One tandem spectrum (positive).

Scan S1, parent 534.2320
data = [(102.0308, 0.020), (103.0408, 0.107), (114.0484, 0.032), (121.0458, 0.031), (122.0564, 0.026), (152.0229, 0.020), (279.1553, 0.025), (293.0944, 0.108, "C22H13O+"), (294.0977, 0.023), (295.1711, 0.057, "C20H23O2+"), (323.1582, 0.062), (341.1752, 1.000, "C21H25O4+"), (342.1786, 0.153), (343.1772, 0.028), (346.0104, 0.031), (419.0990, 0.028), (534.2252, 0.098)]
Interpretation: Best ion formula, uncertain: C27H36NO10+. (p = 0.54). Eluted at 206 s.

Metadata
Sample origin: Homo sapiens
MS platform: micrOTOF-Q II
This injection: method: reverse phase C18, ESI positive, micrOTOF-Q II; clinical group: COVID-19 (SARS-CoV-2), hospitalized; material: blood; extract: acetonitrile-methanol (1:1)
Project: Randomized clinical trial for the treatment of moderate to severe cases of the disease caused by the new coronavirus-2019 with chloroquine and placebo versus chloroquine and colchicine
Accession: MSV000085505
